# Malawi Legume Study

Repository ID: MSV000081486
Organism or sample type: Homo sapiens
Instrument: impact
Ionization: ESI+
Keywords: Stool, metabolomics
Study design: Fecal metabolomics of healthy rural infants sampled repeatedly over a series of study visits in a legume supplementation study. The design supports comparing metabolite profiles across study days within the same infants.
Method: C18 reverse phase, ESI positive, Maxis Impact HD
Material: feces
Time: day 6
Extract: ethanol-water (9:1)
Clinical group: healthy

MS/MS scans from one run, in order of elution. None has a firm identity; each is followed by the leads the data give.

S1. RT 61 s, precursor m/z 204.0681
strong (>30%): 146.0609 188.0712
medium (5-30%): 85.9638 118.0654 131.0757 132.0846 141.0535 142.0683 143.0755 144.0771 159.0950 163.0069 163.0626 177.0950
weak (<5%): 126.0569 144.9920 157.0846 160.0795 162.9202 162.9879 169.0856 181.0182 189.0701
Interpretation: Reads as calcium adduct ion (CaC10H14NO+).

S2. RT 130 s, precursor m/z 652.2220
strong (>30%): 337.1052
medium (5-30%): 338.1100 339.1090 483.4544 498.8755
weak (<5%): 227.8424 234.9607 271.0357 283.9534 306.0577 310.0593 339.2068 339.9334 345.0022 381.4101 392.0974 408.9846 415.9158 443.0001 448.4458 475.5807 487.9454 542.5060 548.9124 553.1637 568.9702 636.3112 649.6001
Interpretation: Ranked ion formulas (unconfirmed): C30H38NO15+ (score 0.13, explains 50%). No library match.

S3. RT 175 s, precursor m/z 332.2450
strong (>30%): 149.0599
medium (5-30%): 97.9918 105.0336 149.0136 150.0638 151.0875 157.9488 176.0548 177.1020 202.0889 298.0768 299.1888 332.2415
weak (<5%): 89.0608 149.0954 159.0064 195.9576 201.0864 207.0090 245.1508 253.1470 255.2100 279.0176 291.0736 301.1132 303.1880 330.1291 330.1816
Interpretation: Ranked ion formulas (unconfirmed): C17H34NO5+ (score 0.19, explains 36%). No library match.

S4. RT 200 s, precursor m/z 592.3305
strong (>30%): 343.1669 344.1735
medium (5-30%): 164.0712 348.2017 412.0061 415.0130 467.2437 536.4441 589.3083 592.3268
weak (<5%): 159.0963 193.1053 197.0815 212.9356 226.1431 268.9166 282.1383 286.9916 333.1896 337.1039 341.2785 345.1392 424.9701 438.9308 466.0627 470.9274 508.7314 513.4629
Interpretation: Ranked ion formulas (unconfirmed): C32H50NO7S+ (score 0.10, explains 58%). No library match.

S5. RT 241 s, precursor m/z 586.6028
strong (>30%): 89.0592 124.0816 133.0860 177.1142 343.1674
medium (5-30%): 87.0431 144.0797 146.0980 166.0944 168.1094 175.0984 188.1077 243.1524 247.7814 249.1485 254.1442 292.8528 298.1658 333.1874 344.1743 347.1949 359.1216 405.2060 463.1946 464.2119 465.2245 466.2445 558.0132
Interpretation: Fragments with one fitting formula: 89.0592 C4H9O2+, 87.0431 C4H7O2+. No confident formula. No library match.

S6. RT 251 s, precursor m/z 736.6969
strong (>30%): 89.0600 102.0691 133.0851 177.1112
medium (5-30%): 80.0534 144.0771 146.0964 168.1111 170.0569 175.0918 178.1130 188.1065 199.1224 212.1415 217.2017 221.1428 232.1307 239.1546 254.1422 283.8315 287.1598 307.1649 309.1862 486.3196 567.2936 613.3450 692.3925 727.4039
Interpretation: Fragments with one fitting formula: 146.0964 C10H12N+, 89.0600 C4H9O2+. No confident formula. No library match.

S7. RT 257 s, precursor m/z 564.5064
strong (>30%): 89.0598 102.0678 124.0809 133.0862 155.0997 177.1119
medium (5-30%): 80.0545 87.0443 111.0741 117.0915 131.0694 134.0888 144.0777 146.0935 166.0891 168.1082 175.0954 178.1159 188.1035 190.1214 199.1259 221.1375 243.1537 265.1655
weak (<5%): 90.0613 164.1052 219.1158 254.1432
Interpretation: Fragments with one fitting formula: 89.0598 C4H9O2+, 87.0443 C4H7O2+. No confident formula. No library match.

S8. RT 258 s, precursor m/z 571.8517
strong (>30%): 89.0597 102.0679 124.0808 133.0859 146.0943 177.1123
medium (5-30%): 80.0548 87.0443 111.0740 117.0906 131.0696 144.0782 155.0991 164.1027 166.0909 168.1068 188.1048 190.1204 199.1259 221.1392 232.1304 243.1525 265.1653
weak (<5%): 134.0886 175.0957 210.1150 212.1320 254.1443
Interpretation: Fragments with one fitting formula: 89.0597 C4H9O2+, 87.0443 C4H7O2+. No confident formula. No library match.

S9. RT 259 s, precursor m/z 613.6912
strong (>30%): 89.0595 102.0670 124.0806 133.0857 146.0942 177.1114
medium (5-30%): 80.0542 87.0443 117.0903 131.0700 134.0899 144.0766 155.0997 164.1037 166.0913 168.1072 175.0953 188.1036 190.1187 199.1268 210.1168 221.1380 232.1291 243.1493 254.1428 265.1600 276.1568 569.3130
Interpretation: Fragments with one fitting formula: 89.0595 C4H9O2+, 87.0443 C4H7O2+. No confident formula. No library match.

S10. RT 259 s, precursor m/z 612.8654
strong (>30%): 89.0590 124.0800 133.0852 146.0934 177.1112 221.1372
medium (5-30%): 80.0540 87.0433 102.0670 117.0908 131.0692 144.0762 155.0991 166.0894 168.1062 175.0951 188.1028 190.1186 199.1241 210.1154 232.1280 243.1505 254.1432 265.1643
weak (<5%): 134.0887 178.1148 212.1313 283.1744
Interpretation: Fragments with one fitting formula: 89.0590 C4H9O2+, 87.0433 C4H7O2+. No confident formula. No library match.

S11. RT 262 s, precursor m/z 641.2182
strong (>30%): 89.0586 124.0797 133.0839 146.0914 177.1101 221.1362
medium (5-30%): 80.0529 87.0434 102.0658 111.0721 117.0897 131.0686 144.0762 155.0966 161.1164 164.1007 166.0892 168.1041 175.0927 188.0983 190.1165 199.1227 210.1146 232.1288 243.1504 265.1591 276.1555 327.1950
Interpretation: Fragments with one fitting formula: 146.0914 C5H12N3O2+, 89.0586 C4H9O2+, 87.0434 C4H7O2+. No confident formula. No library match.

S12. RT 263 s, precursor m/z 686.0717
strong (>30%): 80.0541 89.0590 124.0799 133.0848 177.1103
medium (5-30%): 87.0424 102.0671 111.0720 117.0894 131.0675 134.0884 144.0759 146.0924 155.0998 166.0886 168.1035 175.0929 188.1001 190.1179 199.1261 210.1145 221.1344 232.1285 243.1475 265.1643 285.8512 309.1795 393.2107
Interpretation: Fragments with one fitting formula: 144.0759 C5H10N3O2+, 89.0590 C4H9O2+. No confident formula. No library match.

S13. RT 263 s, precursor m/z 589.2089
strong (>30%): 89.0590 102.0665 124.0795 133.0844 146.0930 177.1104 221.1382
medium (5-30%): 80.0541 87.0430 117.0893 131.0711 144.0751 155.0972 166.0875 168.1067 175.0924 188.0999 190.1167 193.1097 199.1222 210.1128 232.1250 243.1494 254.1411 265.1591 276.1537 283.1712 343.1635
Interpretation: Fragments with one fitting formula: 166.0875 C9H12NO2+, 131.0711 C6H11O3+, 89.0590 C4H9O2+, 87.0430 C4H7O2+. No confident formula. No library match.

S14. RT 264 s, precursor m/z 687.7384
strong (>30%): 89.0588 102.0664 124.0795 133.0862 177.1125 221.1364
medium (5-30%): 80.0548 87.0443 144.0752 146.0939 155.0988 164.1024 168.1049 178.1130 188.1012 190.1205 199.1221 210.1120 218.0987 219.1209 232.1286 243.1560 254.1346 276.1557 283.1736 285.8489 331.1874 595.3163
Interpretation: Fragments with one fitting formula: 89.0588 C4H9O2+, 87.0443 C4H7O2+. No confident formula. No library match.

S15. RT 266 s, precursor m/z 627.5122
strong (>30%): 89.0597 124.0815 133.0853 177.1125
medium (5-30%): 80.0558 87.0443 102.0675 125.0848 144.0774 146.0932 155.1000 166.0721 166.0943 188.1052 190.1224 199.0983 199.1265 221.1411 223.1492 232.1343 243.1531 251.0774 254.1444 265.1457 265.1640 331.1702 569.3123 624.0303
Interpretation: Fragments with one fitting formula: 89.0597 C4H9O2+, 87.0443 C4H7O2+. No confident formula. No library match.

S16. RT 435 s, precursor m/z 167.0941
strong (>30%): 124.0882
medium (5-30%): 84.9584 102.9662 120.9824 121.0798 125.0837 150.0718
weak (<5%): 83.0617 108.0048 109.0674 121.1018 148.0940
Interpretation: Losses from the precursor: C2H2O to 125.0837, HNCO to 124.0882. No confident formula. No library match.
